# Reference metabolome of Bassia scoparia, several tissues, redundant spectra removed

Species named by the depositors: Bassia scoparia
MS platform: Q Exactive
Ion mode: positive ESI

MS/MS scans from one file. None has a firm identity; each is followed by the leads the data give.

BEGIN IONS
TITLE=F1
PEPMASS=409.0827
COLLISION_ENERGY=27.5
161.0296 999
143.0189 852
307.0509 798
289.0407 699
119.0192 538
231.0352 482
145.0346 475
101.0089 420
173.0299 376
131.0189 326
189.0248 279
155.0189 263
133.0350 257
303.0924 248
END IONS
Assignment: No formula scored well. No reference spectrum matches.

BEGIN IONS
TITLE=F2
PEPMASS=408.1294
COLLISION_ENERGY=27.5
142.0653 999 C10H8N+
160.0759 845 C10H10NO+
408.1280 539 C19H22NO9+ (precursor)
364.1392 355 C18H22NO7+ loss of CO2
70.0660 239 C4H8N+
115.0549 150 C9H7+
84.0815 149 C5H10N+
85.0292 132 C4H5O2+
167.0705 102 C9H11O3+
120.0812 101 C8H10N+
69.0343 100 C4H5O+
177.0547 95 C10H9O3+
72.0816 88 C4H10N+
86.0970 82 C5H12N+
END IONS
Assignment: Likely formula C19H21NO9 ([M+H]+, ion C19H22NO9+). Estimated probability 0.83.
Structure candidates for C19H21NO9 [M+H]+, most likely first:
O=C(O)CC(=O)OCC1OC(OCc2cnc3ccccc3c2)C(O)C(O)C1O (in silico) 6%
O=C(O)CC(=O)OCC1OC(OCc2ccc3cccnc3c2)C(O)C(O)C1O (in silico) 4%
none of these 90%

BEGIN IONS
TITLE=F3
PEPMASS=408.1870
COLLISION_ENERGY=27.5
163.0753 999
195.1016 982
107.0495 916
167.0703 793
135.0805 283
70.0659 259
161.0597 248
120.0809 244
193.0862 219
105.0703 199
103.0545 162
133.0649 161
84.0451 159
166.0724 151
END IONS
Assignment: Ranked ion formulas (unconfirmed): C17H30NO10+ (89% of fragment height). If C17H30NO10+: fragments: 195.1016 C11H15O3+, 193.0862 C11H13O3+, 167.0703 C9H11O3+, 163.0753 C10H11O2+, 161.0597 C10H9O2+, 135.0805 C9H11O+, 133.0649 C9H9O+, 107.0495 C7H7O+, 105.0703 C8H9+, 103.0545 C8H7+. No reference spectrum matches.

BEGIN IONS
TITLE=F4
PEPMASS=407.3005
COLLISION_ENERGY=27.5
81.0706 999 C6H9+
279.2319 912 C18H31O2+ loss of C3H12O5
95.0861 895 C7H11+
67.0551 855 C5H7+
371.2793 561 C21H39O5+ loss of 2 H2O
109.1015 500 C8H13+
69.0707 407 C5H9+
93.0704 404 C7H9+
389.2892 383
79.0550 335 C6H7+
55.0551 322 C4H7+
261.2223 283 C18H29O+ loss of C3H14O6
107.0859 277 C8H11+
353.2690 275 C21H37O4+ loss of 3 H2O
END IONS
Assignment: A weak lead: MG 18:0;O3, C21H42O7, [M+H]+. Estimated probability 0.51.

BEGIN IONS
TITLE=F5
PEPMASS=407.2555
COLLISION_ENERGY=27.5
169.0261 999 C4H10O5P+
113.0002 857 CH6O4P+
57.0708 74 C4H9+
95.0861 61 C7H11+
71.0863 50 C5H11+
57.0344 43 C3H5O+
81.0705 43 C6H9+
69.0707 34
149.0232 34
67.0550 33
109.1015 28
83.0863 24
85.1018 21
END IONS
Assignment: Likely formula C20H39O6P ([M+H]+, ion C20H40O6P+). Likely class: Glycerophospholipids. Estimated probability 0.81.
Structure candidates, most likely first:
CCCCCCCCCCCCCCCC(=O)OCC1COP(=O)(OC)O1 as [M+H]+ (in silico) 16%
CCCCCCCCCCCCCCCC(=O)OCC(O)COP(=O)(O)OC as [M+H-H2O]+ 9%
none of these 75%

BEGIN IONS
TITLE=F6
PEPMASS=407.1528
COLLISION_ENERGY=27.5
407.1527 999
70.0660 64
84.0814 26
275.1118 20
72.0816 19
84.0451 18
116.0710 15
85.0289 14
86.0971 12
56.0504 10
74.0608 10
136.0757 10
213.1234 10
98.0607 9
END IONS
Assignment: Mass differences fit C5H8O4 to 275.1118. Small ions: 136.0757 C8H10NO+, 116.0710 C5H10NO2+, 98.0607 C5H8NO+, 86.0971 C5H12N+, 85.0289 C4H5O2+, 84.0814 C5H10N+. No formula scored well. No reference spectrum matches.

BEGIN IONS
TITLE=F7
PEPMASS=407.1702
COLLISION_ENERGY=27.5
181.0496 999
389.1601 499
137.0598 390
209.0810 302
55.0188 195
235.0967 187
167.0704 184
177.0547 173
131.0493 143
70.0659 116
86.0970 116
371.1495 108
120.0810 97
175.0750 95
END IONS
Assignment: Mass differences fit H2O to 389.1601, 2 H2O to 371.1495. Small ions: 120.0810 C8H10N+, 86.0970 C5H12N+. No formula scored well. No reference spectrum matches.

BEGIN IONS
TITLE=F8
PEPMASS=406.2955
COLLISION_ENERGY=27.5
406.2957 999 C24H40NO4+ (precursor)
149.0600 498 C9H9O2+
131.0493 193 C9H7O+
163.0755 185 C10H11O2+
145.0649 132 C10H9O+
137.0599 104 C8H9O2+
147.0440 86 C9H7O2+
103.0548 85 C8H7+
98.9759 81
117.0703 65 C9H9+
151.0754 65 C9H11O2+
371.2593 64 C24H35O3+ loss of H2O + NH3
123.0447 59 C7H7O2+
344.2214 51
END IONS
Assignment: Tentative composition C24H40NO4+. Estimated probability 0.89.

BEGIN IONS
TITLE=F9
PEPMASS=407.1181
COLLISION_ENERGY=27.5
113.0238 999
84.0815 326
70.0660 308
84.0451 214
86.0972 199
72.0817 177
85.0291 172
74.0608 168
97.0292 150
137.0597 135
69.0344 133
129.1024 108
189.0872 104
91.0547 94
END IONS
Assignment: Small ions: 129.1024 C6H13N2O+, 113.0238 C5H5O3+, 91.0547 C7H7+, 85.0291 C4H5O2+, 84.0815 C5H10N+. No formula scored well. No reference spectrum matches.

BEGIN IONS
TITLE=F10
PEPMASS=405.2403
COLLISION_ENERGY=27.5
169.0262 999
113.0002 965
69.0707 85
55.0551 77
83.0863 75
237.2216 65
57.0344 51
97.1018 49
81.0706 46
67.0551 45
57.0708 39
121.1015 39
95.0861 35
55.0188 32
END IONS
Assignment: Ranked ion formulas (unconfirmed): C20H38O6P+ (68% of fragment height). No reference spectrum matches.

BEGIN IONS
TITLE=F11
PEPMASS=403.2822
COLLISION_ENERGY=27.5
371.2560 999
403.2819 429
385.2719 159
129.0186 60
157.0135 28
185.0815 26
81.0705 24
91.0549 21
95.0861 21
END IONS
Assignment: Mass differences fit H2O to 385.2719, CH4O to 371.2560. Small ions: 129.0186 C5H5O4+. Ranked ion formulas (unconfirmed): C23H40NaO4+ (76% of fragment height). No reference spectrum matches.

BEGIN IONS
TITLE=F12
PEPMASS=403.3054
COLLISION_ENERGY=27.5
167.0705 999 C9H11O3+
81.0706 682 C6H9+
95.0861 619 C7H11+
67.0551 526 C5H7+
331.2630 503 C22H35O2+ loss of H8O4
93.0705 502 C7H9+
79.0549 500 C6H7+
349.2737 397 C22H37O3+ loss of 3 H2O
153.0546 380 C8H9O3+
181.0494 372
121.1014 362 C9H13+
91.0548 357 C7H7+
107.0495 310 C7H7O+
69.0707 277 C5H9+
END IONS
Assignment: Tentative composition C22H43O6+. Estimated probability 0.55.

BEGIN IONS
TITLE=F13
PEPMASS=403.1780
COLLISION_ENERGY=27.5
403.1790 999 C20H24FN4O4+ (precursor)
272.0849 172 C16H13FO3+•
177.0097 159
70.0660 158 C4H8N+
242.0726 157 C13H9FN3O+ loss of C7H15NO3
290.0956 154 C16H15FO4+•
86.0971 117 C5H12N+
256.0882 89
254.0700 60
72.0816 59 C4H10N+
241.1124 56 C12H16FNO3+•
84.0815 53 C5H10N+
288.2033 53
175.1190 52 C6H15N4O2+
END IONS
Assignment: Tentative composition C20H24FN4O4+. Estimated probability 0.53.

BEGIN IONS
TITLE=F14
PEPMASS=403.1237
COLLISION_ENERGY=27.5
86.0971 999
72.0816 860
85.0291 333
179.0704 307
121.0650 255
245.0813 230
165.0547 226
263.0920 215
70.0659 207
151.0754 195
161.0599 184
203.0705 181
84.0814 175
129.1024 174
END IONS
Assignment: Small ions: 129.1024 C6H13N2O+, 121.0650 C8H9O+, 86.0971 C5H12N+, 85.0291 C4H5O2+, 84.0814 C5H10N+. No formula scored well. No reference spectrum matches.

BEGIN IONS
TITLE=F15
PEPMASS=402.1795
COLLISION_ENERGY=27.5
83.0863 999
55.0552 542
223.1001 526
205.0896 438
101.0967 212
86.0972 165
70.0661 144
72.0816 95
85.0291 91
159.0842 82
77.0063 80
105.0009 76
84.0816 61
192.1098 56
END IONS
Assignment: Small ions: 101.0967 C6H13O+, 85.0291 C4H5O2+. No formula scored well. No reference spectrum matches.

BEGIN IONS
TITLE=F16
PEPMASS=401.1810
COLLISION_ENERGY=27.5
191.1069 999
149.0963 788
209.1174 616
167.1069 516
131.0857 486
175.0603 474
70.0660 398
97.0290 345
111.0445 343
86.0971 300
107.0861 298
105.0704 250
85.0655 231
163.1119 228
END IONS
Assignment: Small ions: 163.1119 C11H15O+, 149.0963 C10H13O+, 131.0857 C10H11+, 111.0445 C6H7O2+, 107.0861 C8H11+, 105.0704 C8H9+, 97.0290 C5H5O2+, 86.0971 C5H12N+. No formula scored well. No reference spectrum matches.

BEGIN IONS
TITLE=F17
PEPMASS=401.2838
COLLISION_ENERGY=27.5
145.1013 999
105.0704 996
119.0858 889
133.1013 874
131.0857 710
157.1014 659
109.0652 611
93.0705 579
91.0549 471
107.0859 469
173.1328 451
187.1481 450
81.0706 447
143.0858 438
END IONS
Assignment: Ranked ion formulas (unconfirmed): C29H37O+ (100% of fragment height). If C29H37O+: assigned ions: 187.1481 C14H19+, 173.1328 C13H17+, 157.1014 C12H13+, 145.1013 C11H13+, 143.0858 C11H11+, 133.1013 C10H13+, 131.0857 C10H11+, 119.0858 C9H11+, 109.0652 C7H9O+, 107.0859 C8H11+, 105.0704 C8H9+, 93.0705 C7H9+, 91.0549 C7H7+, 81.0706 C6H9+. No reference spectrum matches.

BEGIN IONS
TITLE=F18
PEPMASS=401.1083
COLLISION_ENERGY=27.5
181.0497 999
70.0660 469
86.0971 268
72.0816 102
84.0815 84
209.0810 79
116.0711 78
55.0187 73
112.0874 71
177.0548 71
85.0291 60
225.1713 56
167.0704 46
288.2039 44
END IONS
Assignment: Small ions: 116.0711 C5H10NO2+, 112.0874 C5H10N3+, 86.0971 C5H12N+, 85.0291 C4H5O2+, 84.0815 C5H10N+. No formula scored well. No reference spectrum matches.

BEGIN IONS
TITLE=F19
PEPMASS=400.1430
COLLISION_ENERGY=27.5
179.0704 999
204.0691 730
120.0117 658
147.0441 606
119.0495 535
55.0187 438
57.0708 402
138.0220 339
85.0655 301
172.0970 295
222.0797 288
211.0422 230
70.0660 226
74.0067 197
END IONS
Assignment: Ranked ion formulas (unconfirmed): C18H26NO7S+ (81% of fragment height). If C18H26NO7S+: peaks explained: 222.0797 C8H16NO4S+, 211.0422 C10H11O3S+, 204.0691 C8H14NO3S+, 179.0704 C10H11O3+, 172.0970 C8H14NO3+, 147.0441 C9H7O2+, 138.0220 C3H8NO3S+, 120.0117 C3H6NO2S+, 119.0495 C8H7O+, 85.0655 C5H9O+, 74.0067 C2H4NS+, 70.0660 C4H8N+, 57.0708 C4H9+, 55.0187 C3H3O+. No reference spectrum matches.

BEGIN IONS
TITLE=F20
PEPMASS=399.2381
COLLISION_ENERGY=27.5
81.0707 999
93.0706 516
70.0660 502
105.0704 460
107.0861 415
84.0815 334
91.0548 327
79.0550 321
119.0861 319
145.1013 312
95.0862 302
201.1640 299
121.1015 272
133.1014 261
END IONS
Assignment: Small ions: 145.1013 C11H13+, 133.1014 C10H13+, 121.1015 C9H13+, 119.0861 C9H11+, 107.0861 C8H11+, 105.0704 C8H9+, 95.0862 C7H11+, 93.0706 C7H9+, 91.0548 C7H7+, 84.0815 C5H10N+. No formula scored well. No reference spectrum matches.

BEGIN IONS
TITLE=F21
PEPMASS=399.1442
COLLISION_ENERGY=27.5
321.1122 999 C20H17O4+ loss of C2H6O3
137.0598 591 C8H9O2+
307.0964 559 C19H15O4+ loss of C3H8O3
289.0861 459 C19H13O3+ loss of C3H10O4
261.0913 275 C18H13O2+ loss of C4H10O5
247.0753 213 C17H11O2+ loss of C5H12O5
219.0807 195 C16H11O+ loss of C6H12O6
218.0727 175 C16H10O+•
274.0625 172
246.0678 168 C17H10O2+•
339.1224 159 C20H19O5+ loss of C2H4O2
306.0888 158 C19H14O4+•
161.0599 147 C10H9O2+
264.0780 128 C17H12O3+•
END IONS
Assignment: [M+H]+ of C22H22O7; a weak lead is COc1cc(C2Oc3c(OC)cc(C=CC=O)cc3C2COC(C)=O)ccc1O or something close to it. Estimated probability 0.52.
Structure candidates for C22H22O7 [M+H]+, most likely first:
COc1cc(C2Oc3c(OC)cc(C=CC=O)cc3C2COC(C)=O)ccc1O 38%
none of these 62%

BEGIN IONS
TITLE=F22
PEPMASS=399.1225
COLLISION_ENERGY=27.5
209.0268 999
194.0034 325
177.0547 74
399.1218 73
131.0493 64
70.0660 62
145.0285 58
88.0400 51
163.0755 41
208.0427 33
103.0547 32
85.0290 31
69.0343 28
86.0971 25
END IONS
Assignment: Ranked ion formulas (unconfirmed): C17H23N2O7S+ (88% of fragment height). The first would be C17H22N2O7S as [M+H]+. If C17H23N2O7S+: fragment formulas: 209.0268 C10H9O3S+, 177.0547 C10H9O3+, 163.0755 C10H11O2+, 145.0285 C9H5O2+, 131.0493 C9H7O+, 88.0400 C3H6NO2+, 70.0660 C4H8N+. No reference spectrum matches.

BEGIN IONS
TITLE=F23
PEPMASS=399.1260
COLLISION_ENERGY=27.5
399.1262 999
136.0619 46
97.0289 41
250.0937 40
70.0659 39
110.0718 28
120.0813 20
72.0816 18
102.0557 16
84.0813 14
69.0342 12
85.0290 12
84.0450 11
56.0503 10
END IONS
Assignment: Small ions: 136.0619 C5H6N5+, 120.0813 C8H10N+, 110.0718 C5H8N3+, 102.0557 C4H8NO2+, 97.0289 C5H5O2+, 85.0290 C4H5O2+, 84.0813 C5H10N+, 84.0450 C4H6NO+. Ranked ion formulas (unconfirmed): C14H19N6O8+ (75% of fragment height). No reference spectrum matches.

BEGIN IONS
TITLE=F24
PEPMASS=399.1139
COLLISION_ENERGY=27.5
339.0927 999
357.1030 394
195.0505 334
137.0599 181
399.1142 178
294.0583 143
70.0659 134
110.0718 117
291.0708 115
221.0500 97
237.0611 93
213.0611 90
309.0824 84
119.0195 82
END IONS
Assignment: Mass differences fit C2H2O to 357.1030, C2H4O2 to 339.0927. Small ions: 110.0718 C5H8N3+. No formula scored well. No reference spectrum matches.

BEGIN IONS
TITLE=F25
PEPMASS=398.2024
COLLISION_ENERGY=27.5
133.0497 999 C5H9O4+
115.0394 802 C5H7O3+
85.0291 765 C4H5O2+
69.0343 726 C4H5O+
97.0289 678 C5H5O2+
87.0448 450 C4H7O2+
69.0707 423 C5H9+
145.0497 363 C6H9O4+
127.0391 320 C6H7O3+
177.0548 244 C10H9O3+
163.0602 189 C6H11O5+
57.0344 167 C3H5O+
145.0289 132 C9H5O2+
201.1122 123 C10H17O4+ loss of C6H15NO6
END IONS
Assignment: [M+NH4]+ of C16H28O10; a weak lead is 3-Methyl-3-butenyl apiosyl-(1->6)-glucoside, C=C(C)CCOC1OC(COC2OCC(O)(CO)C2O)C(O)C(O)C1O or something close to it. Estimated probability 0.50.
Structure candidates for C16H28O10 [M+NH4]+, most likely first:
3-Methyl-3-butenyl apiosyl-(1->6)-glucoside, C=C(C)CCOC1OC(COC2OCC(O)(CO)C2O)C(O)C(O)C1O 10%
none of these 90%

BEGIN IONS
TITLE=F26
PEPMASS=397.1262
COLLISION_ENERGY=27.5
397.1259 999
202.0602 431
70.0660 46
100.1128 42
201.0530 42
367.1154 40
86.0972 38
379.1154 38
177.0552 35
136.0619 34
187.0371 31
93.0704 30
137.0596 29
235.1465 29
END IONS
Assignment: Small ions: 136.0619 C5H6N5+, 100.1128 C6H14N+, 93.0704 C7H9+. No formula scored well. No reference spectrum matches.

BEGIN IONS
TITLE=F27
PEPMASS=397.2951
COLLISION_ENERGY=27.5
81.0706 999 C6H9+
67.0551 921 C5H7+
95.0861 814 C7H11+
109.1017 400 C8H13+
69.0343 390 C4H5O+
69.0707 335 C5H9+
93.0705 307 C7H9+
263.2371 287 C18H31O+ loss of C5H10O4
79.0550 267 C6H7+
55.0552 245 C4H7+
121.1014 242 C9H13+
107.0861 236 C8H11+
99.0445 225 C5H7O2+
123.1168 200 C9H15+
END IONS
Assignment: Tentative composition C23H41O5+.

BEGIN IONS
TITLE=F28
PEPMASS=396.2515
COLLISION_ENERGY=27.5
60.0453 999 C2H6NO+
298.2744 480 C18H36NO2+ loss of H3PO4
396.2517 135 C18H39NO6P+ (precursor)
74.0610 98 C3H8NO+
81.0705 94 C6H9+
95.0862 86 C7H11+
280.2625 81
69.0706 61 C5H9+
67.0549 59 C5H7+
79.0550 59 C6H7+
109.1015 53 C8H13+
56.0504 39
55.0550 35
93.0703 33
END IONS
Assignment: A weak lead: SPBP 18:1;O3, C18H38NO6P, [M+H]+. Estimated probability 0.52.

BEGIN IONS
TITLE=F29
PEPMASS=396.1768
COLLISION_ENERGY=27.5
187.1079 999 C8H15N2O3+
72.0816 627 C4H10N+
120.0811 384 C8H10N+
136.0758 382 C8H10NO+
215.1027 281 C9H15N2O4+ loss of C9H11NO3
142.0864 254 C7H12NO2+
182.0813 208 C9H12NO3+
127.0869 158 C6H11N2O+
86.0971 156 C5H12N+
166.0865 143 C9H12NO2+
70.0659 137 C4H8N+
88.0399 130 C3H6NO2+
165.0551 113 C9H9O3+
74.0607 92 C3H8NO+
END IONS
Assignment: [M+H]+ of C18H25N3O7; a weak lead is Asp-Val-Tyr, CC(C)C(NC(=O)C(N)CC(=O)O)C(=O)NC(Cc1ccc(O)cc1)C(=O)O or something close to it. Likely class: Polypeptides. Estimated probability 0.59.
Structure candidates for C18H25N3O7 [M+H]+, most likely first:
Asp-Val-Tyr, CC(C)C(NC(=O)C(N)CC(=O)O)C(=O)NC(Cc1ccc(O)cc1)C(=O)O 59%
Val-Asp-Tyr, CC(C)C(N)C(=O)NC(CC(=O)O)C(=O)NC(Cc1ccc(O)cc1)C(=O)O 6%
none of these 35%
